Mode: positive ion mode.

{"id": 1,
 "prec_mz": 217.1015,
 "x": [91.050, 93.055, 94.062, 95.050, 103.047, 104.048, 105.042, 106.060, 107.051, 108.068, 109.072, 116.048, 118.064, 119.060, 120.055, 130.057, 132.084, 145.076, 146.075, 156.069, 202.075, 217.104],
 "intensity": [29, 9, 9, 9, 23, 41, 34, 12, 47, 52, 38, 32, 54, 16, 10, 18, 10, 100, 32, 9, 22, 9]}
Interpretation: Tentative formulas, best first: C9H17N2O2S+, score 0.21. Eluted at 657 s.

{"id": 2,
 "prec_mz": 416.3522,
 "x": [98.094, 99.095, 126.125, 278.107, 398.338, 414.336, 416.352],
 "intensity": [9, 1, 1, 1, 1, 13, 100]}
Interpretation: The ion is C27H46NO2+. Eluted at 657 s.

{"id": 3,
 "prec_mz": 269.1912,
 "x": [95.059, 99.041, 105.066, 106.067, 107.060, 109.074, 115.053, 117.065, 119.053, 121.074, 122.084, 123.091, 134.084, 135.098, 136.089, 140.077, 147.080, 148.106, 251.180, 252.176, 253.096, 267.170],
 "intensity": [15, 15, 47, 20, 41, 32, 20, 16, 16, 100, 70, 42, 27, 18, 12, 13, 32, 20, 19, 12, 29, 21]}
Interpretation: Neutral losses: H2O to 251.180. Low-mass fragments fit 148.106 C5H14N3O2+. Eluted at 658 s.

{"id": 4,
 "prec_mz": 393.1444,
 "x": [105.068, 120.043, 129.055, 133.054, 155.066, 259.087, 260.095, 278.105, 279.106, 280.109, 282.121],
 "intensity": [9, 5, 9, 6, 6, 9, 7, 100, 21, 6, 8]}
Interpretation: Tentative formulas, best first: C20H20F3N2O3+, score 0.19. Eluted at 661 s.

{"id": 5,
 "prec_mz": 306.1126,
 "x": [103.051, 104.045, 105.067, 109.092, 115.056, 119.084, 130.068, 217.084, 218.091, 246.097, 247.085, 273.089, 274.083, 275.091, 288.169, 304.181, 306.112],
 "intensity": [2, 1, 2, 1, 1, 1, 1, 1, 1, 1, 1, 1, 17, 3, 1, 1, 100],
 "label": ["", "", "C8H9+", "", "", "C9H11+", "", "C13H13O3+", "", "", "", "", "C18H12NO2+", "", "", "", "C19H16NO3+ (precursor)"]}
Interpretation: Ion formula probably C19H16NO3+. Eluted at 662 s.

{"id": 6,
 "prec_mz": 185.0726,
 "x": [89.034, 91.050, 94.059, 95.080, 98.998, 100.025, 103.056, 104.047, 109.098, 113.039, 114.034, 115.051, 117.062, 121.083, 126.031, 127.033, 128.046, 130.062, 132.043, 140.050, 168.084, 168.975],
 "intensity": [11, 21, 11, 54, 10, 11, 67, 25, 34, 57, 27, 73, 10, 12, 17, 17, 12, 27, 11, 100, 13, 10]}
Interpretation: Neutral losses: CH3NO to 140.050. Eluted at 665 s.

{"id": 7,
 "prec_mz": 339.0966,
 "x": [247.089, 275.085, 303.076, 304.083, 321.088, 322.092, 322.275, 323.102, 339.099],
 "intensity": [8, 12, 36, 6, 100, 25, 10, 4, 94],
 "label": ["", "", "C18H11N2O3+", "", "C18H13N2O4+", "", "", "", "C18H15N2O5+ (precursor)"]}
Interpretation: Ion C18H15N2O5+, likely [M+H]+ of C18H14N2O5; structure open. Eluted at 666 s.
Possible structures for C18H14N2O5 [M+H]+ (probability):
pyrazolofluostatin C, CC1c2n[nH]c3c(O)c4c(c(c23)C(O)C1O)C(=O)c1cccc(O)c1-4 12%
none of these 88%

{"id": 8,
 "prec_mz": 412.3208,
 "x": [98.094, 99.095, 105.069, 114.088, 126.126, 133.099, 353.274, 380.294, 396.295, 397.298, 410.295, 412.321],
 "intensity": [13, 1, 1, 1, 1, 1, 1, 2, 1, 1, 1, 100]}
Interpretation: The ion is C27H42NO2+. Eluted at 668 s.

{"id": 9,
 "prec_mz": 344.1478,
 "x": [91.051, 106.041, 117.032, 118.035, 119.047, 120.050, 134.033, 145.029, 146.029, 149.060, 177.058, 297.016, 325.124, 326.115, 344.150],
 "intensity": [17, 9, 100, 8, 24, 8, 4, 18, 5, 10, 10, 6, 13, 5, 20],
 "label": ["", "", "C8H5O+", "", "", "", "", "C9H5O2+", "", "C9H9O2+", "", "", "", "", "C19H22NO5+ (precursor)"]}
Interpretation: Ion C19H22NO5+, likely [M+H]+ of C19H21NO5; structure open. This scan alone may not settle the call. Eluted at 689 s.
Possible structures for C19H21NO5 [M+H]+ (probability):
COc1cc(C=CC(=O)NCC(OC)c2ccc(O)cc2)ccc1O 7%
n-feruloyl-3-methoxytyramine, COc1cc(C=CC(=O)NCCc2ccc(O)c(OC)c2)ccc1O 5%
COc1cc(C=CC(=O)NCCc2ccc(O)c(CO)c2)ccc1O 4%
none of these 84%

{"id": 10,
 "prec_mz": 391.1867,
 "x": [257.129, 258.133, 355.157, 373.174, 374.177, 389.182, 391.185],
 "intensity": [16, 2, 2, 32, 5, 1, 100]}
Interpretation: Neutral losses: H2O to 373.174. Tentative formulas, best first: C20H27N2O6+, score 0.73. The first would be C20H26N2O6 as [M+H]+. Assuming C20H27N2O6+: peaks explained: 373.174 C20H25N2O5+, 257.129 C15H17N2O2+. Eluted at 695 s.

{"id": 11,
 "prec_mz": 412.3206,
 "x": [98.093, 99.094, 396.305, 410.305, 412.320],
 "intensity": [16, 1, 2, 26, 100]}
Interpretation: The ion is C27H42NO2+. Eluted at 704 s.

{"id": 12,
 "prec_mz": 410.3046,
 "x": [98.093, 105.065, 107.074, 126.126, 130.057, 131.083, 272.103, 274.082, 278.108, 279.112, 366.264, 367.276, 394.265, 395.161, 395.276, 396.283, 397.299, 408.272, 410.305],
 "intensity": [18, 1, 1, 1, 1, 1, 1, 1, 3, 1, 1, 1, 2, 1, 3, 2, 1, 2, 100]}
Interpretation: The ion is C27H40NO2+. This scan alone may not settle the call. Eluted at 707 s.

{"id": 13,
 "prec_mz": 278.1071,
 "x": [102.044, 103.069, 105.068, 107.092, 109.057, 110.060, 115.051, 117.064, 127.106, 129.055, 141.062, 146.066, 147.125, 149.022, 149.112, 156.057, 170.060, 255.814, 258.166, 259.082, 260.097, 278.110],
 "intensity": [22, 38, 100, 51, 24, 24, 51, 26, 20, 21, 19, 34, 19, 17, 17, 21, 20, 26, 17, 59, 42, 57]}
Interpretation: Neutral losses: H2O to 260.097. Low-mass fragments fit 147.125 C5H15N4O+, 117.064 C4H9N2O2+. Eluted at 714 s.

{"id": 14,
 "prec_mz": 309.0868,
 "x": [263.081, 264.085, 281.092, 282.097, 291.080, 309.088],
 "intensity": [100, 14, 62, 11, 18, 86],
 "label": ["C16H11N2O2+", "", "C16H13N2O3+", "", "", "C17H13N2O4+ (precursor)"]}
Interpretation: [M+H]+ of C17H12N2O4, probably Flazin, O=C(O)c1cc2c([nH]c3ccccc32)c(-c2ccc(CO)o2)n1. Eluted at 717 s.
Possible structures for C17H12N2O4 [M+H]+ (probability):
Flazin, O=C(O)c1cc2c([nH]c3ccccc32)c(-c2ccc(CO)o2)n1 74%
none of these 26%

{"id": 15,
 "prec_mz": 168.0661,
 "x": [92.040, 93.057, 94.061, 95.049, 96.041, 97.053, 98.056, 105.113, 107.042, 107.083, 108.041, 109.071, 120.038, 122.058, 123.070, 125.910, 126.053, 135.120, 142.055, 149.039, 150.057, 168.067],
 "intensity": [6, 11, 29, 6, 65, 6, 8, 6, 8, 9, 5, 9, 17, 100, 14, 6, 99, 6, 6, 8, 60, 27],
 "label": ["", "", "", "C6H7O+", "", "", "", "", "", "", "", "", "", "C7H8NO+", "", "", "C6H8NO2+", "", "", "", "", ""]}
Interpretation: Ion formula probably C8H10NO3+. Eluted at 719 s.

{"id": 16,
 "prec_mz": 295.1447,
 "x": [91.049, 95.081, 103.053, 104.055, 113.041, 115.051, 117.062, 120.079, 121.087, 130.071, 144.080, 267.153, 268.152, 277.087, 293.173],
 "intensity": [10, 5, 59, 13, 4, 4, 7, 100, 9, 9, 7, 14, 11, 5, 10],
 "label": ["C2H7N2O2+", "", "C8H7+", "", "", "C4H7N2O2+", "", "C8H10N+", "", "", "C10H10N+", "", "", "", ""]}
Interpretation: Ion formula probably C18H19N2O2+. Eluted at 721 s.
Possible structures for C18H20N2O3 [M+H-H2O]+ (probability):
Phe-Phe, NC(Cc1ccccc1)C(=O)NC(Cc1ccccc1)C(=O)O 11%
none of these 89%

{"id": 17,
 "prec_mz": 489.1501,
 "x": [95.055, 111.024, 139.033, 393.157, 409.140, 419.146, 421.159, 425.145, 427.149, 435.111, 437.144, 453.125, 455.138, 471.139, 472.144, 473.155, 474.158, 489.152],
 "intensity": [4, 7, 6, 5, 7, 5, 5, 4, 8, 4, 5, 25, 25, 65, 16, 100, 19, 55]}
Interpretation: Neutral losses: H2O to 471.139, 2 H2O to 453.125. Tentative formulas, best first: C23H25N2O10+, score 0.54. The first would be C23H24N2O10 as [M+H]+. Assuming C23H25N2O10+: assigned ions: 471.139 C23H23N2O9+, 453.125 C23H21N2O8+, 427.149 C22H23N2O7+, 419.146 C20H23N2O8+, 409.140 C22H21N2O6+, 393.157 C20H25O8+, 139.033 C2H7N2O5+. Eluted at 722 s.

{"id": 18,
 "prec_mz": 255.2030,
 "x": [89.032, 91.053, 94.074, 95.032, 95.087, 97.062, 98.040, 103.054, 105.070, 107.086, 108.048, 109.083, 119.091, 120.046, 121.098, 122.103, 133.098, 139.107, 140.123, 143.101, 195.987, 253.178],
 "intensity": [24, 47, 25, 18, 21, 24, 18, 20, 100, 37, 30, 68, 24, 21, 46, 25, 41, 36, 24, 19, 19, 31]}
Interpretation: No annotation. Eluted at 724 s.

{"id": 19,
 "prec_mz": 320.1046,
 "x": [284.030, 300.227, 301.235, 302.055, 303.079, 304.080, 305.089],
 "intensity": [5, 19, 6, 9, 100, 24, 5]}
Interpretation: Neutral losses: NH3 to 303.079. Tentative formulas, best first: C18H14N3O3+, score 0.32; C13H17F3N3OS+, score 0.23. Eluted at 729 s.

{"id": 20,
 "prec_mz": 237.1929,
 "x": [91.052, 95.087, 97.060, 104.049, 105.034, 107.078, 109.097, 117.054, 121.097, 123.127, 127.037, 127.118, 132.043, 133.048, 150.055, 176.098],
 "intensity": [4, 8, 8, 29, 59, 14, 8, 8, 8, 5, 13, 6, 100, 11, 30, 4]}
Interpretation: No annotation. Eluted at 736 s.

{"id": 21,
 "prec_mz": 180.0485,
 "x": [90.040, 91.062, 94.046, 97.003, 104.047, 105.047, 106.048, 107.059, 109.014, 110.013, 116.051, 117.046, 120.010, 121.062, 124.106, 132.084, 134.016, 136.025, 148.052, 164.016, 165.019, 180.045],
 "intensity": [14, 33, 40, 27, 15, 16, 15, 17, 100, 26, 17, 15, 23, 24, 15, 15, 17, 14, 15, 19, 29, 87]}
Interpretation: Neutral losses: C2H2O3 to 106.048. Low-mass fragments fit 106.048 C3H8NO3+. Eluted at 740 s.

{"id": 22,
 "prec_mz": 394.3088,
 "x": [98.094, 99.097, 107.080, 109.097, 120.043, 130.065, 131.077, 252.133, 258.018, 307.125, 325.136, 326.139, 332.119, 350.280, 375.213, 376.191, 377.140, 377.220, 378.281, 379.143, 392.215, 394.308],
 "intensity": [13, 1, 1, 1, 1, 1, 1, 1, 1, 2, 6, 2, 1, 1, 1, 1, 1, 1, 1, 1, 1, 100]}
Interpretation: Ion formula probably C27H40NO+. This scan alone may not settle the call. Eluted at 753 s.

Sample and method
Organism: Streptomyces
Instrument: micrOTOF-Q II
Study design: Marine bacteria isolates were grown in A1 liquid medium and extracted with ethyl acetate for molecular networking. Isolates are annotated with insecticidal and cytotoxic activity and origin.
Preparation in this study: Cultures in A1 liquid medium extracted with ethyl acetate; reverse phase C18 LC-MS on micrOTOF-Q II, electrospray positive mode.
Material: bacterial culture extract
Insecticidal activity class: C
Setting: deep sea
Extract: ethyl acetate
Medium: A1 liquid medium
Method: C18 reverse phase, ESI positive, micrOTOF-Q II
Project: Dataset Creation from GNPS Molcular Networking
Keywords: Marine, Bacteria
Repository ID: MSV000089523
